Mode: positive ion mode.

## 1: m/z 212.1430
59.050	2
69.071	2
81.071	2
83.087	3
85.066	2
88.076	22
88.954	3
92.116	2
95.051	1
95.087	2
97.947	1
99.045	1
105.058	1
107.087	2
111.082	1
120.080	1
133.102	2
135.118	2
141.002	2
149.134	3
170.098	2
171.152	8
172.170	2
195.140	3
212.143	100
By mass alone: 170.098 C12H12N+, 135.118 C10H15+, 133.102 C10H13+, 120.080 C8H10N+, 107.087 C8H11+, 83.087 C6H11+. Retention time: 11.3 min.

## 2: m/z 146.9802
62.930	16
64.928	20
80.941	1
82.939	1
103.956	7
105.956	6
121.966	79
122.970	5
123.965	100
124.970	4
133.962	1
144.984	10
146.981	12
Likely inorganic or metal-containing ion. (p = 0.80). Retention time: 11.3 min.

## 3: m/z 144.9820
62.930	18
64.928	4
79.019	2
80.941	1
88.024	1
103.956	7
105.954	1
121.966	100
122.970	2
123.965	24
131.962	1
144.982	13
Likely inorganic or metal-containing ion. (p = 0.80). Retention time: 11.3 min.

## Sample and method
Source given for the study: Law enforcement seizures, Powder
Sample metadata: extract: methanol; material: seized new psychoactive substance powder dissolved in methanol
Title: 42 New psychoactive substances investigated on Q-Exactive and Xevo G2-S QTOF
